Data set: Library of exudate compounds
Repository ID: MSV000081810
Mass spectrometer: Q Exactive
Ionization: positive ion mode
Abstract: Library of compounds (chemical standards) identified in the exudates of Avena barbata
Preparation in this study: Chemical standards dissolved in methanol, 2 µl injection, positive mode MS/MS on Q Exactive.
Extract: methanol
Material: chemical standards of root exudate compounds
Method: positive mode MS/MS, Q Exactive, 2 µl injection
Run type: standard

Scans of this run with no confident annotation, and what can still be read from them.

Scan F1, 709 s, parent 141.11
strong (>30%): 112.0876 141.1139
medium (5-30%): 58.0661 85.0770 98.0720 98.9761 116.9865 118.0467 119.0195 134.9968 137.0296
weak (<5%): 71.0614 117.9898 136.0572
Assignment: Not annotated.

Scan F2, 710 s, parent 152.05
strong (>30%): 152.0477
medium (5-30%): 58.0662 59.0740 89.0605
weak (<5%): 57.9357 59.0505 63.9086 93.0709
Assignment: Small ions: 89.0605 C4H9O2+. Possible markers: 89.0605 (polyethylene glycol unit).

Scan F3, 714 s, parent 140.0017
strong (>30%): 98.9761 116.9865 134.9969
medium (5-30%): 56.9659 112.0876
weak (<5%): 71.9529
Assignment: Reads as inorganic or metal-containing ion.

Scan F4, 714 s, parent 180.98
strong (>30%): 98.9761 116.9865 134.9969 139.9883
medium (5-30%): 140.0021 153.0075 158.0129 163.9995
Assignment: Probably not a sample metabolite as such: calcium adduct ion, CaC4H3N3O3+.

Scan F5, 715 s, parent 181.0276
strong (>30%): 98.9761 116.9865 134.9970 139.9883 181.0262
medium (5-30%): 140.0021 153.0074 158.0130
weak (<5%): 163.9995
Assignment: Reads as inorganic or metal-containing ion.

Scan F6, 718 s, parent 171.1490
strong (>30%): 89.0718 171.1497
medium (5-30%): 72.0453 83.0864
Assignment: Small ions: 89.0718 C3H9N2O+, 83.0864 C6H11+, 72.0453 C3H6NO+.

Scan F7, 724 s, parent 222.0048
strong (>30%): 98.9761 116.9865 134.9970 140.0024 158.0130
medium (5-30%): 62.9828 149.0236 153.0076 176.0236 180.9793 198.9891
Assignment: Probably not a sample metabolite as such: calcium adduct ion, CaC6H9NO4Na+.

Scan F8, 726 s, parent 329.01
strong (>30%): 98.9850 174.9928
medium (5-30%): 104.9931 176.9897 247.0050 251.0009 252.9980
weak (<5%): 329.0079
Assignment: No annotation.

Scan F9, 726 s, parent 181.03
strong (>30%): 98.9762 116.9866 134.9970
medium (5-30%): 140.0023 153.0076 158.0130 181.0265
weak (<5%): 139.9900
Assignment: Probably not a sample metabolite as such: calcium adduct ion, CaC9H10Na+.

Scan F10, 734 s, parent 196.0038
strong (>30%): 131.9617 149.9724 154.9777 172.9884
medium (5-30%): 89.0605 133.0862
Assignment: Reads as inorganic or metal-containing ion.

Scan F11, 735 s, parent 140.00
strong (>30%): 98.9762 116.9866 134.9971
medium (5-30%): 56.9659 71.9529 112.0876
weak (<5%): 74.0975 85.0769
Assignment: Reads as inorganic or metal-containing ion.

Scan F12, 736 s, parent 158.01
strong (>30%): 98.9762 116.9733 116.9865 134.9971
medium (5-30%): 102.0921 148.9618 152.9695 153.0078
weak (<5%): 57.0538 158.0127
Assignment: Reads as inorganic or metal-containing ion.

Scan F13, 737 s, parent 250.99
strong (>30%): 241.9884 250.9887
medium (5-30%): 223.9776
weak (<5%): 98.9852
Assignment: Reads as inorganic or metal-containing ion.

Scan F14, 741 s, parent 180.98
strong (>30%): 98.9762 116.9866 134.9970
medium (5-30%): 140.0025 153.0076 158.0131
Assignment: Probably not a sample metabolite as such: calcium adduct ion, CaC4H3N3O3+.

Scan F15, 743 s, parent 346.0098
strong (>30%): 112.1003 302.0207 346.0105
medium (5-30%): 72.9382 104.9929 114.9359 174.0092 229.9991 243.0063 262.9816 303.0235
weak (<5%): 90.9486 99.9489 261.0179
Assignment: Probably not a sample metabolite as such: iron adduct ion, FeC10H14N2O8+.

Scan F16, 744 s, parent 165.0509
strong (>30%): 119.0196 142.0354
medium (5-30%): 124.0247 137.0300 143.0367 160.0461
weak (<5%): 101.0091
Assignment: Probably not a sample metabolite as such: magnesium adduct ion, MgC6H9N2O2+.

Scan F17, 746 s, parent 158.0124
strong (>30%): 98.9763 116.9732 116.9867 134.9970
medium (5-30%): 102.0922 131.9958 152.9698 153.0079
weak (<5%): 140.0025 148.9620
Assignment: Reads as inorganic or metal-containing ion.

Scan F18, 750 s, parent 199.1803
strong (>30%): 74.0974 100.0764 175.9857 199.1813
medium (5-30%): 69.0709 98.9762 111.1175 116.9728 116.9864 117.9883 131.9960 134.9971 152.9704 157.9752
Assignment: Small ions: 111.1175 C8H15+, 100.0764 C5H10NO+, 74.0974 C4H12N+.

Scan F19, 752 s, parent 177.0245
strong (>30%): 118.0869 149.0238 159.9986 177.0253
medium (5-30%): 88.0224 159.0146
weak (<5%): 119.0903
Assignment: Not annotated.

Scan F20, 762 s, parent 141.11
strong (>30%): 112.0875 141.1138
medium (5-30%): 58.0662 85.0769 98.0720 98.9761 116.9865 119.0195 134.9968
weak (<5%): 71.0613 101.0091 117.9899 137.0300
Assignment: No confident match or formula.

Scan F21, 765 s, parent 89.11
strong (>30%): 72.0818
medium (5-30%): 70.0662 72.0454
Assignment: Small ions: 72.0818 C4H10N+.

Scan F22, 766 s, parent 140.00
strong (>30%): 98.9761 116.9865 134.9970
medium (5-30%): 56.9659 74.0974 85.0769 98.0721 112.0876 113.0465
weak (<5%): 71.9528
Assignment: Reads as inorganic or metal-containing ion.

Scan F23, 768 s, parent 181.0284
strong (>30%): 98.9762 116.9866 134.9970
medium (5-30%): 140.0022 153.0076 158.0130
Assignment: Probably not a sample metabolite as such: calcium adduct ion, CaC6H9N2O2+.

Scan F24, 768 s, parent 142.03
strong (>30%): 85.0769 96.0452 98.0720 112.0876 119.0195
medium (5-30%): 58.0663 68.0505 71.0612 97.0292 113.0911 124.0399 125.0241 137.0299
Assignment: Unknown.

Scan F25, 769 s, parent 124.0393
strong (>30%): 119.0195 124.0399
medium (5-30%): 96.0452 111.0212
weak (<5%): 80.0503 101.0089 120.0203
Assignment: Small ions: 96.0452 C5H6NO+, 80.0503 C5H6N+.

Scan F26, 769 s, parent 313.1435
strong (>30%): 91.0551 149.0239
medium (5-30%): 272.9704 273.0300 291.0393
Assignment: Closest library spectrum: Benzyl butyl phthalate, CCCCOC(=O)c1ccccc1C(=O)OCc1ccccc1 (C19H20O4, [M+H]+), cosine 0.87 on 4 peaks; too weak to name it. Small ions: 91.0551 C7H7+. Possible markers: 91.0551 (benzyl or tropylium).

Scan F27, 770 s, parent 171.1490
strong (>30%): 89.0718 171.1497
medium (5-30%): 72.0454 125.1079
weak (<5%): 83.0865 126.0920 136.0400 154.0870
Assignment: Small ions: 126.0920 C7H12NO+, 125.1079 C7H13N2+, 89.0718 C3H9N2O+, 83.0865 C6H11+, 72.0454 C3H6NO+.

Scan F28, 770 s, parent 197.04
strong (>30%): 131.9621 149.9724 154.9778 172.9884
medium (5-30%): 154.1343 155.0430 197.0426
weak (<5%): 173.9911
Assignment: Reads as inorganic or metal-containing ion.

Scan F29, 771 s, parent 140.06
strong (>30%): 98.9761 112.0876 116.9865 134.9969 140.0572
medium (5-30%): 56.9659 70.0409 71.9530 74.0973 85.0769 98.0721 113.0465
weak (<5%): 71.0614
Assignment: Not annotated.
